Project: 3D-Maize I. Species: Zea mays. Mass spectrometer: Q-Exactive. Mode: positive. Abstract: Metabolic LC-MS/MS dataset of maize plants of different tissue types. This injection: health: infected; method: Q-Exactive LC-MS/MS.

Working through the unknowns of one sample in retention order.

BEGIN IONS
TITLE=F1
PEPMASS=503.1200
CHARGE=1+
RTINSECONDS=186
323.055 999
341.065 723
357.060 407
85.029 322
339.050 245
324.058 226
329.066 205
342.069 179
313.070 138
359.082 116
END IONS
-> Tentative composition C24H23O12+.
Peaks: 85.029: C4H5O2+ | 313.070: C17H13O6+ | 323.055: C18H11O6+ | 329.066: C17H13O7+ | 339.050: C18H11O7+ | 341.065: C18H13O7+ | 357.060: C18H13O8+

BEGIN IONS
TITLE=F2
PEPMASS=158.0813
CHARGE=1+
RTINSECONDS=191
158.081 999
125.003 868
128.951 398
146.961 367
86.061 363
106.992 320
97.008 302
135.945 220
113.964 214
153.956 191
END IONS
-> Composition C7H12NO3+; not identified further. Another ion of the same compound would help confirm this. Much of the strong signal is not assigned to this ion.

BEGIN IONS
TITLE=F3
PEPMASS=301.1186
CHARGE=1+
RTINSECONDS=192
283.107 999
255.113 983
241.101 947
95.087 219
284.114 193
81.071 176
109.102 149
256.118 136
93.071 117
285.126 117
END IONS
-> Composition C16H17N2O4+; not identified further. May be an in-source fragment.

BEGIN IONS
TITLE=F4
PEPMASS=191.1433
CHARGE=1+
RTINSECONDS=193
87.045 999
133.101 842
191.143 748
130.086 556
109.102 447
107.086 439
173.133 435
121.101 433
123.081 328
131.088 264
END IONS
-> Composition C13H19O+; not identified further.
Peaks: 107.086: C8H11+ loss of C5H8O | 109.102: C8H13+ loss of C5H6O | 121.101: C9H13+ loss of C4H6O | 123.081: C8H11O+ loss of C5H8 | 133.101: C10H13+ loss of C3H6O | 173.133: C13H17+ loss of H2O | 191.143: C13H19O+ precursor
Chance of each structure for C13H18O [M+H]+: 4-(2,6,6-trimethylcyclohex-2-en-1-ylidene)but-3-en-2-one, CC(=O)C=C=C1C(C)=CCCC1(C)C 0.15 | 4-(2,4,4-trimethylcyclohexa-1,5-dien-1-yl)but-3-en-2-one, CC(=O)C=CC1=C(C)CC(C)(C)C=C1 0.04 | other 0.81

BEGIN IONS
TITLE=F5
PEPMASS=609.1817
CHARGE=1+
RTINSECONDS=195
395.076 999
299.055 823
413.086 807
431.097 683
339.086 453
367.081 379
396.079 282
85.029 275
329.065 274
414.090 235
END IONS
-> Ion C28H33O15+, likely [M+H]+ of C28H32O15; structure open.
Peaks: 85.029: C4H5O2+ | 299.055: C16H11O6+ | 329.065: C17H13O7+ | 339.086: C19H15O6+ | 367.081: C20H15O7+ | 413.086: C21H17O9+ | 431.097: C21H19O10+

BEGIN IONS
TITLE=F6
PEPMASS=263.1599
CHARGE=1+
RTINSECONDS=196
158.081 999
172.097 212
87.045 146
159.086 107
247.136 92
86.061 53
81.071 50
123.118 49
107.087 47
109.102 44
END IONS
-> Tentative composition C11H23N2O5+. Another ion of the same compound would help confirm this.
Peaks: 109.102: C8H13+ | 123.118: C9H15+ | 158.081: C7H12NO3+ | 172.097: C8H14NO3+ loss of C3H9NO2

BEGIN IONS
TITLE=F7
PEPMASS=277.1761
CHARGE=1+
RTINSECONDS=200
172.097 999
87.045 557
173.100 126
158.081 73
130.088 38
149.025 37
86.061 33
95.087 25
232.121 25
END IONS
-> Tentative composition C12H25N2O5+.
Peaks: 87.045: C4H7O2+ | 158.081: C7H12NO3+ | 172.097: C8H14NO3+

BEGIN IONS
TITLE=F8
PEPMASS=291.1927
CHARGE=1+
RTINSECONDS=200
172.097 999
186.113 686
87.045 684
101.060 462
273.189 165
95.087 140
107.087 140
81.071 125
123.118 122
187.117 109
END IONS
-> Tentative composition C18H27O3+.

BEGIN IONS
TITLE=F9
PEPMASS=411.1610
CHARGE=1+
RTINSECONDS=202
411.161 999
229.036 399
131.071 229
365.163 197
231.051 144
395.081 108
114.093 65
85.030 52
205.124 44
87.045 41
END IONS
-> Small ions: 131.071 C6H11O3+.

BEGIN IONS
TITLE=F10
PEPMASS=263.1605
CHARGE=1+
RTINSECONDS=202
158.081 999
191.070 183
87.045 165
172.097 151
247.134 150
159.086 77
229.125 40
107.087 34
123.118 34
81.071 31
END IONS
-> Tentative composition C11H23N2O5+. A better scan would help confirm this.
Peaks: 87.045: C4H7O2+ | 158.081: C7H12NO3+ | 172.097: C8H14NO3+ loss of C3H9NO2

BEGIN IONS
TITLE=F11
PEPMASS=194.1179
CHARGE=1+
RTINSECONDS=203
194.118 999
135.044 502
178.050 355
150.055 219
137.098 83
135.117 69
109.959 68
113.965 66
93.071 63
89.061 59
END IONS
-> Composition C11H16NO2+; not identified further. A better scan would help confirm this.

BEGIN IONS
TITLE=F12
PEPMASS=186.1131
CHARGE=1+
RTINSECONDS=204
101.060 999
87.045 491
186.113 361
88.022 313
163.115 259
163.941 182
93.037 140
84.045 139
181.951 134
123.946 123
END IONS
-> Tentative composition C9H16NO3+.
Peaks: 84.045: C4H6NO+ | 87.045: C4H7O2+ loss of C5H9NO | 101.060: C5H9O2+ loss of C4H7NO | 186.113: C9H16NO3+ precursor

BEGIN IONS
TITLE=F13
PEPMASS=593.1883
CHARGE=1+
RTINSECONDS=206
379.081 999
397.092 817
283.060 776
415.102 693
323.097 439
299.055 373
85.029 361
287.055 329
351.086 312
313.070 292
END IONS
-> Ion C28H33O14+, likely [M+H]+ of C28H32O14; structure open.
Peaks: 85.029: C4H5O2+ | 283.060: C16H11O5+ | 287.055: C15H11O6+ | 299.055: C16H11O6+ | 313.070: C17H13O6+ | 323.097: C12H19O10+ | 351.086: C20H15O6+ | 397.092: C21H17O8+ | 415.102: C21H19O9+

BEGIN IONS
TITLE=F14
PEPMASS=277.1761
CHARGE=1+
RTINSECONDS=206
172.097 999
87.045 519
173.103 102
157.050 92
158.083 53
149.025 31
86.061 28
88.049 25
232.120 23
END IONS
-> Tentative composition C12H25N2O5+.
Peaks: 87.045: C4H7O2+ | 172.097: C8H14NO3+

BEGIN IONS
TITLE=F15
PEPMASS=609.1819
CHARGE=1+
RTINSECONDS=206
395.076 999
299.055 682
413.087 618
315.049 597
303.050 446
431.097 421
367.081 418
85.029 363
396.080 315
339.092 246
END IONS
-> Composition C28H33O15+; not identified further.
Peaks: 85.029: C4H5O2+ | 299.055: C16H11O6+ | 303.050: C15H11O7+ | 315.049: C16H11O7+ | 339.092: C12H19O11+ | 367.081: C20H15O7+ | 413.087: C21H17O9+ | 431.097: C21H19O10+

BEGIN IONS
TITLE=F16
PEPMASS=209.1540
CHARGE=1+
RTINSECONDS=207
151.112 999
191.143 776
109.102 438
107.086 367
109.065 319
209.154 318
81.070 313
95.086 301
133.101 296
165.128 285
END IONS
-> Ion C13H21O2+, likely [M+H]+ of C13H20O2; structure open.
Peaks: 81.070: C6H9+ | 95.086: C7H11+ | 107.086: C8H11+ | 109.065: C7H9O+ | 109.102: C8H13+ | 133.101: C10H13+ loss of C3H8O2 | 151.112: C10H15O+ loss of C3H6O | 165.128: C11H17O+ loss of C2H4O | 191.143: C13H19O+ loss of H2O | 209.154: C13H21O2+ precursor
Chance of each structure for C13H20O2 [M+H]+: CC(=O)C=CC12OC1(C)CCCC2(C)C 0.11 | 3,3,5-trimethyl-4-[(E)-3-oxobut-1-enyl]cyclohexan-1-one, CC(=O)C=CC1C(C)CC(=O)CC1(C)C 0.06 | other 0.83

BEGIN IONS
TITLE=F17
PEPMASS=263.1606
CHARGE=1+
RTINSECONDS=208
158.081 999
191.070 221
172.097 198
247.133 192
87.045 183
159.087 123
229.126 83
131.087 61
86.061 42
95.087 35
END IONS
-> Tentative composition C11H23N2O5+. A better scan would help confirm this.
Peaks: 86.061: C4H8NO+ | 87.045: C4H7O2+ | 131.087: C10H11+ | 158.081: C7H12NO3+ | 172.097: C8H14NO3+ loss of C3H9NO2

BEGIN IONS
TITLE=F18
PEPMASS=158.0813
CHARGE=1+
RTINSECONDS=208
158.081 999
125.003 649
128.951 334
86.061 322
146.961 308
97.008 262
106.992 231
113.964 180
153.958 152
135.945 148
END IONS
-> Composition C7H12NO3+; not identified further. Another ion of the same compound would help confirm this. Much of the strong signal is not assigned to this ion.

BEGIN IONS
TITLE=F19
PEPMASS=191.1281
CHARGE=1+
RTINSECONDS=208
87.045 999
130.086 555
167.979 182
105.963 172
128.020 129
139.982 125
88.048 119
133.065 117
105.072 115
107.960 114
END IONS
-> Ion C9H19O4+, likely [M+H]+ of C9H18O4; structure open. Much of the strong signal is not assigned to this ion.

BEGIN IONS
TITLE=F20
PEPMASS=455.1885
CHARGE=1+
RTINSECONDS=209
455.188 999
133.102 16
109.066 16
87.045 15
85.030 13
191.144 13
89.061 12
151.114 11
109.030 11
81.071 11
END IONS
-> Composition C20H32NaO10+; not identified further. Another ion of the same compound would help confirm this.

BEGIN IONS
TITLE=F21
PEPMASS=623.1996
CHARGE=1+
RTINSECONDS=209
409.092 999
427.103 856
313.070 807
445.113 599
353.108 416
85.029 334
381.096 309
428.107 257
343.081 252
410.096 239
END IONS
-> Ion C29H35O15+, likely [M+H]+ of C29H34O15; structure open.
Peaks: 85.029: C4H5O2+ | 313.070: C17H13O6+ | 343.081: C18H15O7+ | 353.108: C13H21O11+ | 381.096: C21H17O7+ | 427.103: C22H19O9+ | 445.113: C22H21O10+

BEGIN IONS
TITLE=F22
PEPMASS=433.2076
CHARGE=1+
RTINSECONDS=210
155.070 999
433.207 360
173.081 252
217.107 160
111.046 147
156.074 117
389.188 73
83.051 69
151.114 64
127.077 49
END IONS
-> Tentative composition C20H33O10+. Another ion of the same compound would help confirm this.
Peaks: 155.070: C8H11O3+ | 173.081: C8H13O4+ | 217.107: C10H17O5+ | 433.207: C20H33O10+ precursor

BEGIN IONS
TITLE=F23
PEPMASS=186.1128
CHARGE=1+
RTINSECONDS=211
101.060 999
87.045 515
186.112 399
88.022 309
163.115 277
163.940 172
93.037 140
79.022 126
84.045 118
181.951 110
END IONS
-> Tentative composition C9H16NO3+.
Peaks: 84.045: C4H6NO+ | 87.045: C4H7O2+ loss of C5H9NO | 101.060: C5H9O2+ loss of C4H7NO | 186.112: C9H16NO3+ precursor

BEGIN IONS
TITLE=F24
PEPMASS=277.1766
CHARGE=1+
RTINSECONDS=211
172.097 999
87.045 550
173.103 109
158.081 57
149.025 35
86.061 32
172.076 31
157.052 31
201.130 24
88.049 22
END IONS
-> Tentative composition C12H25N2O5+.
Peaks: 87.045: C4H7O2+ | 158.081: C7H12NO3+ | 172.097: C8H14NO3+

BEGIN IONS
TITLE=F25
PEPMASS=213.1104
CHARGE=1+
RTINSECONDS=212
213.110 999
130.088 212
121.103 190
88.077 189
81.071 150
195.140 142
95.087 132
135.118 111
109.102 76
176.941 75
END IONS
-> Unknown.

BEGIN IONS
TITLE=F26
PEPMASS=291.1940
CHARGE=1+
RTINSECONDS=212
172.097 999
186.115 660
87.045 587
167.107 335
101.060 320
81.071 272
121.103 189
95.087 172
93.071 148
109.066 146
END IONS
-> Tentative composition C18H27O3+. A better scan would help confirm this. Much of the strong signal is not assigned to this ion.

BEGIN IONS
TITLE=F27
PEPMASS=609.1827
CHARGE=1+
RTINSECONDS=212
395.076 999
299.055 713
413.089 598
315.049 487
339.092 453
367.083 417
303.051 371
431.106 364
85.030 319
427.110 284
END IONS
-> Not annotated.

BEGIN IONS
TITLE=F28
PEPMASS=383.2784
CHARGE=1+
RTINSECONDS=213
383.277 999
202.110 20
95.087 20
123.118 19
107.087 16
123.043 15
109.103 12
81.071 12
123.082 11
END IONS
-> Tentative composition C20H40NaO5+. Another ion of the same compound would help confirm this.

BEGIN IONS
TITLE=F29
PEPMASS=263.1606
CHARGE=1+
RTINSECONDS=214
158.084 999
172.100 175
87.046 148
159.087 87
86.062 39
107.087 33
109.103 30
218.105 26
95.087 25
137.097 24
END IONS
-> Tentative composition C11H23N2O5+. A better scan would help confirm this.
Peaks: 158.084: C10H10N2+• | 172.100: C11H12N2+•

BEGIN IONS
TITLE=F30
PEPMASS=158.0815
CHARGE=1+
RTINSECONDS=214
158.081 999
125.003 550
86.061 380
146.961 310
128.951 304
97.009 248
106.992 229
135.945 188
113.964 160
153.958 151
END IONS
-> Composition C7H12NO3+; not identified further. Another ion of the same compound would help confirm this. Much of the strong signal is not assigned to this ion.
